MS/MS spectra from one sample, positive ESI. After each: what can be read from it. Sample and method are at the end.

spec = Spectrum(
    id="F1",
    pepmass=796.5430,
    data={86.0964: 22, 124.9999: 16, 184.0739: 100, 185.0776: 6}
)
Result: Ion C44H79NO9P+, likely [M+H]+ of C44H78NO9P; structure open. Class: Glycerophospholipids. RT 4.3 min.
Fragment ions: 86.0964: C5H12N+

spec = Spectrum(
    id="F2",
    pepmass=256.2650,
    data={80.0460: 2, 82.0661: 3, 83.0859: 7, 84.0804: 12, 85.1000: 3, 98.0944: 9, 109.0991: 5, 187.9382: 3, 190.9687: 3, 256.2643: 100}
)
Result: Tentative composition C16H34NO+. A better scan would help confirm this. RT 4.5 min.

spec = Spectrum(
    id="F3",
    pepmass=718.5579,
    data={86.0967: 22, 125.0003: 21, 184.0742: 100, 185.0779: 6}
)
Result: Tentative composition C39H78N2O7P+. RT 4.6 min.

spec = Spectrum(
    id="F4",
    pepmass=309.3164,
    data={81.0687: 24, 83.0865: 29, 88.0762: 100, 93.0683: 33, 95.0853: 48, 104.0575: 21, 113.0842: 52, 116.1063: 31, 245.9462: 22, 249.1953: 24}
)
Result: By mass alone: 88.0762 C4H10NO+, 83.0865 C6H11+. RT 4.7 min.

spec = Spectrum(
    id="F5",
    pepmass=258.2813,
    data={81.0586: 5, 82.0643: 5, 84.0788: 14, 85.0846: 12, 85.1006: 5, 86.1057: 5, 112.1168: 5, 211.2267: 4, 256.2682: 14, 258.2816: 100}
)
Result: By mass alone: 85.1006 C6H13+. RT 4.7 min.

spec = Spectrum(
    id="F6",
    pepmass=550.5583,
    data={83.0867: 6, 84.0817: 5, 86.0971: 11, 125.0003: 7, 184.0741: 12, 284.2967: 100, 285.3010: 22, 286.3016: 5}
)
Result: Tentative formulas, best first: C36H72NO2+ 0.67. If C36H72NO2+: peaks explained: 284.2967 C18H38NO+, 86.0971 C5H12N+, 84.0817 C5H10N+, 83.0867 C6H11+. RT 4.8 min.

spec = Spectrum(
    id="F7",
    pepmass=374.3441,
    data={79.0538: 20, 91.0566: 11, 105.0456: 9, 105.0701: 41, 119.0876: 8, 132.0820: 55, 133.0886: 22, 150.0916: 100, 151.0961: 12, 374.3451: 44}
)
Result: Tentative formulas, best first: C25H44NO+ 0.58. The first would be C25H43NO as [M+H]+. If C25H44NO+: fragment formulas: 150.0916 C9H12NO+, 132.0820 C9H10N+, 119.0876 C9H11+, 105.0701 C8H9+, 79.0538 C6H7+. RT 4.9 min.

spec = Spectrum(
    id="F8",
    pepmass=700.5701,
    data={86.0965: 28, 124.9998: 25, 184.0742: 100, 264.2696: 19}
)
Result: By mass alone: 86.0965 C5H12N+. Tentative formulas, best first: C40H79NO6P+ 0.17. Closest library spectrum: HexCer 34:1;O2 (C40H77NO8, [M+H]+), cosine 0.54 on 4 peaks; too weak to name it. RT 5.5 min.

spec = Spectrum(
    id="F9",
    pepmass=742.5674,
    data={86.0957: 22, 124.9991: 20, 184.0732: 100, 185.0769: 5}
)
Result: Likely the lipid PC O-34:3 (C42H80NO7P, [M+H]+). RT 5.8 min.
Fragment ions: 86.0957: C5H12N+

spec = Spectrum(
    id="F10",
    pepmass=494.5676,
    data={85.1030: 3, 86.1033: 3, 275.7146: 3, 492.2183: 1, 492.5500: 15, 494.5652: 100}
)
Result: Tentative composition C34H72N+. RT 6.4 min.

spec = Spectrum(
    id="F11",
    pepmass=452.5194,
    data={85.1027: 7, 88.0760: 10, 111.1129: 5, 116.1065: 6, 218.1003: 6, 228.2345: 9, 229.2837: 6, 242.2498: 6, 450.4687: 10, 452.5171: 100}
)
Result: By mass alone: 88.0760 C4H10NO+, 85.1027 C6H13+. RT 6.4 min.

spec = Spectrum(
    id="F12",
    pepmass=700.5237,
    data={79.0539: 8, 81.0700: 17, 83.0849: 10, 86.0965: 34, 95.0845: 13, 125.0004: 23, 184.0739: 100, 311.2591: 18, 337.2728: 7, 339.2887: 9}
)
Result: Tentative composition C39H75NO7P+. RT 6.5 min.
Fragment ions: 79.0539: C6H7+; 81.0700: C6H9+; 83.0849: C6H11+; 86.0965: C5H12N+; 95.0845: C7H11+; 311.2591: C19H35O3+; 337.2728: C21H37O3+; 339.2887: C21H39O3+

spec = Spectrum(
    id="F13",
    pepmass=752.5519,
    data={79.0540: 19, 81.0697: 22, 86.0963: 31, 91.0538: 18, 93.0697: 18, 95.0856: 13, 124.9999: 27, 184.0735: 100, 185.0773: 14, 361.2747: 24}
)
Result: Ion C43H79NO7P+, likely [M+H]+ of C43H78NO7P; structure open. Class: Glycerophospholipids. A better scan would help confirm this. RT 6.6 min.
Fragment ions: 79.0540: C6H7+; 81.0697: C6H9+; 86.0963: C5H12N+; 91.0538: C7H7+; 93.0697: C7H9+; 95.0856: C7H11+; 361.2747: C23H37O3+

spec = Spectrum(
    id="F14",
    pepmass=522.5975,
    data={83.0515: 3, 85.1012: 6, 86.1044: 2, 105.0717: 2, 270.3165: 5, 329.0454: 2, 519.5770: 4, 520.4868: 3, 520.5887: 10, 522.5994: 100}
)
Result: Tentative composition C36H76N+. RT 6.6 min.

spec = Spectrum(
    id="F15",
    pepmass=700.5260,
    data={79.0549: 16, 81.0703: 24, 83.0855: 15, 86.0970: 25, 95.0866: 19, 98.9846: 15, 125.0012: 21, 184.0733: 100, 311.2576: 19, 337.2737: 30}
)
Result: Tentative composition C39H75NO7P+. Class: Glycerophospholipids. RT 7.1 min.
Fragment ions: 79.0549: C6H7+; 81.0703: C6H9+; 83.0855: C6H11+; 86.0970: C5H12N+; 95.0866: C7H11+; 98.9846: H4O4P+; 311.2576: C19H35O3+; 337.2737: C21H37O3+

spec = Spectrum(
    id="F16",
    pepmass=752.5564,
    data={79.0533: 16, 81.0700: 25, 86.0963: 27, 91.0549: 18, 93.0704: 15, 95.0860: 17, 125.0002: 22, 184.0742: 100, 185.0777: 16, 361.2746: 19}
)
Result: Tentative composition C43H79NO7P+. Class: Glycerophospholipids. A better scan would help confirm this. RT 7.1 min.
Fragment ions: 79.0533: C6H7+; 81.0700: C6H9+; 86.0963: C5H12N+; 91.0549: C7H7+; 93.0704: C7H9+; 95.0860: C7H11+; 361.2746: C23H37O3+

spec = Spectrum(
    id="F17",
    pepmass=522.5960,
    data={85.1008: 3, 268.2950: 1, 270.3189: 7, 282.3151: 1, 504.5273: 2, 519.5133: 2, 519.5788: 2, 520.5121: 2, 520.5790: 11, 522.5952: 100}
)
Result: Tentative composition C36H76N+. RT 7.2 min.

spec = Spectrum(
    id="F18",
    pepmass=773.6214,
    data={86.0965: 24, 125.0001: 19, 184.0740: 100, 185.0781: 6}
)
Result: A weak lead: PC O-36:2, C44H86NO7P, [M+H]+. What was isolated is the M+1 isotope of that ion. RT 7.3 min.

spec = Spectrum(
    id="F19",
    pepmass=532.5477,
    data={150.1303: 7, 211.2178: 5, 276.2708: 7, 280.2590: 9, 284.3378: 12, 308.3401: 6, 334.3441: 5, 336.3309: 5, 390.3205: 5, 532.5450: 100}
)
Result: Not annotated. RT 7.4 min.

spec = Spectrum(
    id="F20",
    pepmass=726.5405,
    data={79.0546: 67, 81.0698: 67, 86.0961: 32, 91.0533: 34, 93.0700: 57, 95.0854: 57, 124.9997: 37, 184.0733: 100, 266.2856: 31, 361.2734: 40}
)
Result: Tentative composition C41H77NO7P+. Class: Glycerophospholipids. A better scan would help confirm this. RT 7.4 min.
Fragment ions: 79.0546: C6H7+; 81.0698: C6H9+; 86.0961: C5H12N+; 91.0533: C7H7+; 93.0700: C7H9+; 95.0854: C7H11+; 266.2856: C18H36N+; 361.2734: C23H37O3+

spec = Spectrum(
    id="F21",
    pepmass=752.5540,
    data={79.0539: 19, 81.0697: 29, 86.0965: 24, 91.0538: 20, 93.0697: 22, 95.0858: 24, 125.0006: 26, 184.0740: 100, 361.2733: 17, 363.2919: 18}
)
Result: Composition C43H79NO7P+; not identified further. A better scan would help confirm this. RT 7.6 min.
Fragment ions: 79.0539: C6H7+; 81.0697: C6H9+; 86.0965: C5H12N+; 91.0538: C7H7+; 93.0697: C7H9+; 95.0858: C7H11+; 361.2733: C23H37O3+; 363.2919: C23H39O3+

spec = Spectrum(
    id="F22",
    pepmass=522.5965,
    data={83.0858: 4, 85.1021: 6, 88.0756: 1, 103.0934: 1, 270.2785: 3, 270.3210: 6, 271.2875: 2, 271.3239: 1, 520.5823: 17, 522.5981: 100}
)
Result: Tentative composition C36H76N+. RT 7.7 min.

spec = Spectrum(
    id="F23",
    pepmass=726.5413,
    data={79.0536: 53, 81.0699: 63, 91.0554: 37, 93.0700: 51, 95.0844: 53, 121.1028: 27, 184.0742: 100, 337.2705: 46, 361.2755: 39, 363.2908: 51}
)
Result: Tentative composition C41H77NO7P+. A better scan would help confirm this. RT 8.0 min.
Fragment ions: 79.0536: C6H7+; 81.0699: C6H9+; 91.0554: C7H7+; 93.0700: C7H9+; 95.0844: C7H11+; 121.1028: C9H13+; 337.2705: C21H37O3+; 361.2755: C23H37O3+; 363.2908: C23H39O3+

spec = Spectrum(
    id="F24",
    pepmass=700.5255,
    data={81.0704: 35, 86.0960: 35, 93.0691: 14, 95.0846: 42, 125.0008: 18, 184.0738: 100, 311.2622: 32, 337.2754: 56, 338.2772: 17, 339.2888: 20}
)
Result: Tentative composition C39H75NO7P+. Class: Glycerophospholipids. RT 8.2 min.
Fragment ions: 81.0704: C6H9+; 86.0960: C5H12N+; 93.0691: C7H9+; 95.0846: C7H11+; 337.2754: C21H37O3+; 339.2888: C21H39O3+

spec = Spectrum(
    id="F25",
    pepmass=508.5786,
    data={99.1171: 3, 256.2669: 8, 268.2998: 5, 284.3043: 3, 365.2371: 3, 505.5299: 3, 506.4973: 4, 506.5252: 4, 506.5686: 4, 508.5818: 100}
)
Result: By mass alone: 99.1171 C7H15+. RT 8.5 min.

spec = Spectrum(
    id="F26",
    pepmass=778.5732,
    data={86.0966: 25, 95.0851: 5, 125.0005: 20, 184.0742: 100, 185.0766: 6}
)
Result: Tentative composition C45H81NO7P+. Class: Glycerophospholipids. RT 8.8 min.
Fragment ions: 86.0966: C5H12N+; 95.0851: C7H11+

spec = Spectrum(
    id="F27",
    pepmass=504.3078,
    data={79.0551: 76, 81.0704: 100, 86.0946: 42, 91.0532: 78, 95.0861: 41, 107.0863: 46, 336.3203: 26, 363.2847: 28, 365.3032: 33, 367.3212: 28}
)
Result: Losses from the precursor: C2H8NO4P to 363.2847. By mass alone: 107.0863 C8H11+, 86.0946 C5H12N+, 79.0551 C6H7+. Commonly read as 86.0946 (leucine or isoleucine immonium), though other structures fit. RT 8.9 min.

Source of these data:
Source: Mus musculus
Instrument: maXis
Project: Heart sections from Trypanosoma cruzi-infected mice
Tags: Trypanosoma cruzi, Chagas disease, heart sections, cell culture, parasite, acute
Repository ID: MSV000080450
